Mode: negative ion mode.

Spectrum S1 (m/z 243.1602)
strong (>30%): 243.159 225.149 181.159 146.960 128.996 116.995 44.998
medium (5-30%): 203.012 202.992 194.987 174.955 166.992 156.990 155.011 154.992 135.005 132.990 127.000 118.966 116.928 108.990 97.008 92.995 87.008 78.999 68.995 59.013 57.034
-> C13H23O4-; most likely C13H24O4 as [M-H]-. No structure assigned. tR 8.7 min. CE 35.

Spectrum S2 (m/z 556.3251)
strong (>30%): 271.227 [C16H31O3-]
medium (5-30%): 496.303 [C23H47NO8P-] 281.247 [C18H33O2-] 224.068 [C7H15NO5P-]
weak (<5%): 272.230 242.079 168.042 152.995 78.959
-> A weak lead: LPC 16:0;O, C24H50NO8P, [M+HCOO]-. (p = 0.83). tR 8.6 min. CE 35.

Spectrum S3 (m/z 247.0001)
strong (>30%): 178.992 140.995 130.992 128.995 116.928 92.995 [C3F3-] 68.995 [CF3-]
medium (5-30%): 246.999 [C8H2F7O- precursor] 226.993 [C8HF6O-] 206.986 198.998 [C7HF6-] 187.000 176.997 [C7HF4O-] 167.010 156.990 143.011 139.000 116.995 [C5F3-] 111.005 108.990 [C3F3O-] 108.878 98.917 96.960 94.994 90.998 88.008 66.073 45.985
-> C8H2F7O-; most likely C8H3F7O as [M-H]-. No structure assigned. A better scan would help confirm this. (p = 0.86). tR 8.6 min. CE 35.
Chance of each structure for C8H3F7O [M-H]-: 4-fluoro-3,5-bis(trifluoromethyl)phenol, Oc1cc(C(F)(F)F)c(F)c(C(F)(F)F)c1, p=8% | 2-fluoro-3,5-bis(trifluoromethyl)phenol, Oc1cc(C(F)(F)F)cc(C(F)(F)F)c1F, p=6% | 3-fluoro-4,5-bis(trifluoromethyl)phenol, Oc1cc(F)c(C(F)(F)F)c(C(F)(F)F)c1, p=6% | 2-fluoro-3,4-bis(trifluoromethyl)phenol, Oc1ccc(C(F)(F)F)c(C(F)(F)F)c1F, p=4% | 3-fluoro-2,5-bis(trifluoromethyl)phenol, Oc1cc(C(F)(F)F)cc(F)c1C(F)(F)F, p=4% | something else, p=72%

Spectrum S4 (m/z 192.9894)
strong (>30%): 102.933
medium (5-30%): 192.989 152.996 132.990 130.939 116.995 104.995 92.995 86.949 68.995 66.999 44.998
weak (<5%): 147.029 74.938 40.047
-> Ion formula probably C5F7-. Another ion of the same compound would help confirm this. Much of the strong signal is not assigned to this ion. tR 8.5 min. CE 35.

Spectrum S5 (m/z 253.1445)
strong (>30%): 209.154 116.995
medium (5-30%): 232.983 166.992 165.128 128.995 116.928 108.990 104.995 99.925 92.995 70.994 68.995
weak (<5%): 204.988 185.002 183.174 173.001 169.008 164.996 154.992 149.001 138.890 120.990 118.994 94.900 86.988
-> Tentatively C=C1C(=O)OC(CCCCCCCC)C1C(=O)O (C14H22O4, [M-H]-). Much of the strong signal is not assigned to this ion. tR 8.8 min. CE 35.

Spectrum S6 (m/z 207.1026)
strong (>30%): 163.112 [C11H15O-]
medium (5-30%): 207.102 [C12H15O3- precursor] 148.089 116.995 109.029 [C6H5O2-] 92.995 81.034 [C5H5O-] 75.003 68.995 44.998 [CHO2-]
weak (<5%): 192.079 179.107 177.055 [C10H9O3-] 166.992 150.032 122.037 118.992 111.005 101.940 97.065 73.946 73.029 65.039
-> C12H15O3-; most likely C12H16O3 as [M-H]-. No structure assigned. (p = 0.82). tR 8.6 min. CE 35.
Chance of each structure for C12H16O3 [M-H]-: 3-hydroxy-2-methyl-5-pentylcyclohexa-2,5-diene-1,4-dione, CCCCCC1=CC(=O)C(C)=C(O)C1=O, p=8% | CCC(C)CC(=O)c1cc(O)ccc1O (in silico), p=5% | 1-(2,5-dihydroxyphenyl)-2,3-dimethylbutan-1-one, CC(C)C(C)C(=O)c1cc(O)ccc1O, p=4% | something else, p=83%

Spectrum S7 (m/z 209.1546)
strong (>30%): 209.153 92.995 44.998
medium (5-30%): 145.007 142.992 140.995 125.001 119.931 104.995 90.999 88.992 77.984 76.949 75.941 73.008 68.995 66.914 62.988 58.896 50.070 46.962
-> The ion is C13H21O2-. May be an in-source fragment. Much of the strong signal is not assigned to this ion. tR 8.8 min. CE 35.

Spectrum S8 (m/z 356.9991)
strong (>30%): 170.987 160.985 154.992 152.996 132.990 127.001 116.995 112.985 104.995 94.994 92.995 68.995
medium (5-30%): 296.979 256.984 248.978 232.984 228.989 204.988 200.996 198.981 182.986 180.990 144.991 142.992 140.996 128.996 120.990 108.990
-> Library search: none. No formula scored well. tR 8.8 min. CE 35.

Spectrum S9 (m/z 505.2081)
strong (>30%): 285.185 [C19H25O2-]
medium (5-30%): 505.209 [C26H33O10- precursor] 461.219 281.248 116.928 113.024 [C5H5O3-] 112.985 97.029 [C5H5O2-] 95.013 [C5H3O2-] 87.008 [C3H3O3-] 85.029 [C4H5O2-] 75.008 [C2H3O3-] 71.013 [C3H3O2-] 59.013 [C2H3O2-]
weak (<5%): 353.363 340.984 312.990 286.188 280.236 224.997 117.019 115.003 100.933 99.008 [C4H3O3-] 94.994 73.029 72.993 68.995
-> C26H33O10-; most likely C26H34O10 as [M-H]-. No structure assigned. (p = 0.87). tR 8.7 min. CE 35.

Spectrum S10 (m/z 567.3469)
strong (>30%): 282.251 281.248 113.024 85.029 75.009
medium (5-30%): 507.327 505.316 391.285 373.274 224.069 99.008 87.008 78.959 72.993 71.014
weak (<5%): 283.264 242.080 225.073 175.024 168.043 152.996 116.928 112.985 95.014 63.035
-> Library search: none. No formula scored well. The spectrum may be mixed. tR 8.7 min. CE 35.

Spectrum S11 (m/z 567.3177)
strong (>30%): 567.316 [C30H47O10- precursor] 282.251 281.248 [C18H33O2-] 75.008 [C2H3O3-]
medium (5-30%): 507.327 505.315 [C29H45O7-] 391.284 [C24H39O4-] 373.274 [C24H37O3-] 224.069 [C11H12O5-•] 113.024 [C5H5O3-] 87.008 [C3H3O3-] 85.029 [C4H5O2-] 78.959 71.014 [C3H3O2-]
weak (<5%): 506.322 242.079 225.072 168.043 152.995 112.985 99.008 95.013 72.993 [C2HO3-]
-> C30H47O10-; most likely C30H48O10 as [M-H]-. No structure assigned. (p = 0.93). tR 8.6 min. CE 35.
Chance of each structure for C30H48O10 [M-H]-: CC(CCC(=O)O)C1CCC2C3C(O)CC4CC(OC5OC(C(=O)O)C(O)C(O)C5O)CCC4(C)C3CCC12C, p=10% | hyodeoxycholate 6-O-(beta-glucuronate), CC(CCC(=O)O)C1CCC2C3CC(OC4OC(C(=O)O)C(O)C(O)C4O)C4CC(O)CCC4(C)C3CCC12C, p=7% | deoxycholic acid 3-glucuronide, CC(CCC(=O)O)C1CCC2C3CCC4CC(OC5OC(C(=O)O)C(O)C(O)C5O)CCC4(C)C3CC(O)C12C, p=3% | something else, p=80%

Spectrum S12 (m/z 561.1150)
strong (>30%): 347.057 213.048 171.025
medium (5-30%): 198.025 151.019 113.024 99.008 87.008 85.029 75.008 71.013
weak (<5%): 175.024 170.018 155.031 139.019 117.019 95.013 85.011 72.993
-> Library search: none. No formula scored well. tR 8.7 min. CE 35.

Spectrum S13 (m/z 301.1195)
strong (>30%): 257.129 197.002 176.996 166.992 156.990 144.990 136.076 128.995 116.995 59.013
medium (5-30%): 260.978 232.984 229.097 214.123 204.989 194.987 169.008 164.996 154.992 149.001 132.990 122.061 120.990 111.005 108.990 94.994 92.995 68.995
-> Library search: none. No formula scored well. Precursor loses CO2 to 257.129. The spectrum may be mixed. tR 8.5 min. CE 35.

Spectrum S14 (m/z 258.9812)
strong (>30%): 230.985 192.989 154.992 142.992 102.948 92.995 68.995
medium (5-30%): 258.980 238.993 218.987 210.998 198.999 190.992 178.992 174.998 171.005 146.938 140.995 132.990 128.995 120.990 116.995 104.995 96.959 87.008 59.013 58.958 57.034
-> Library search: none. No formula scored well. Precursor loses CO to 230.985. tR 8.7 min. CE 35.

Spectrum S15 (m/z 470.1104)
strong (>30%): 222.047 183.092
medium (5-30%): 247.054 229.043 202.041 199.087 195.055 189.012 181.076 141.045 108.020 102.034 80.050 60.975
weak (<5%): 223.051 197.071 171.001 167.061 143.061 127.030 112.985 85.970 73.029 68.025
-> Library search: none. No formula scored well. tR 8.6 min. CE 35.

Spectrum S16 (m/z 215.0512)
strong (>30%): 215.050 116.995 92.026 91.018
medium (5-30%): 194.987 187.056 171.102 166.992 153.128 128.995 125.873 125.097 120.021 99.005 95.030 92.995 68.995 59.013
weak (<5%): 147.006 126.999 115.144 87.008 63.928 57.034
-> C13H8FO2-; most likely C13H9FO2 as [M-H]-. No structure assigned. tR 8.5 min. CE 35.

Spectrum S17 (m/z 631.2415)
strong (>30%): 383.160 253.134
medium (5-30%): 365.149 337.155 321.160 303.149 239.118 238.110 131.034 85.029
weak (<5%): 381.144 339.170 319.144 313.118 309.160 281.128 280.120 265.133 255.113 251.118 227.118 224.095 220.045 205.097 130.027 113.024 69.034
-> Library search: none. Tentative formulas, best first: C33H35N4O9- 0.20. tR 8.7 min. CE 35.

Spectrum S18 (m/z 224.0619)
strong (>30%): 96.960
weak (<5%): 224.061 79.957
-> Reads as multiply charged ion. Another ion of the same compound would help confirm this. (p = 0.90). tR 8.5 min. CE 35.

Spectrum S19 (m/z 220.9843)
strong (>30%): 154.992 [C5F5-]
medium (5-30%): 220.983 [C6F7O- precursor] 180.991 152.995 140.995 116.995 [C5F3-] 104.995 [C4F3-] 92.995 [C3F3-] 68.995 [CF3-] 66.999 [C4F-] 44.998
weak (<5%): 208.991 100.062
-> Ion formula probably C6F7O-. Another ion of the same compound would help confirm this. (p = 0.83). tR 8.6 min. CE 35.

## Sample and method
Organism or sample type: Homo sapiens
Mass spectrometer: Thermo Orbitrap Fusion Lumos Tribrid
This injection: treatment: CD19 CAR T cell therapy; method: reversed-phase negative; clinical group: leukemia, long-term responder to CD19 CAR T therapy; time: day 28 after CAR T infusion; material: bone marrow serum; outcome: Long-term responders
Data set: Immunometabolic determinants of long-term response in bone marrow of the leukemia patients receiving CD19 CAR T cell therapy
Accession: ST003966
